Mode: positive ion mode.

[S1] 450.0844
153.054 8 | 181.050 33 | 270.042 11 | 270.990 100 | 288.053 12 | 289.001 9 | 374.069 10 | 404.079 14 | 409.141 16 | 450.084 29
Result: Best ion formula, uncertain: C19H17N5NaO5S+. RT = 108 s.
Fragment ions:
  153.054 C8H9O3+
  181.050 C9H9O4+
  289.001 C9H6N4NaO4S+
  374.069 C17H13N5NaO2S+
  404.079 C18H15N5NaO3S+
  450.084 precursor

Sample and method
Source: Alternaria
MS platform: Q Exactive
Preparation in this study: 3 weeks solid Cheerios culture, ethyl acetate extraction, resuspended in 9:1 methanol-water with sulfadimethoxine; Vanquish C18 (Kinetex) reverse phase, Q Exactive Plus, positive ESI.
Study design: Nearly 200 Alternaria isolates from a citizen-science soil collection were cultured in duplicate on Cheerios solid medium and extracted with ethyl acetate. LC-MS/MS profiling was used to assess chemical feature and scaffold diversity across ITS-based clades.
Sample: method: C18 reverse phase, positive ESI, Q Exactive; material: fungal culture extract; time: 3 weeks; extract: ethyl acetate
Data set: Chemical and Genetic Fungal Diversity
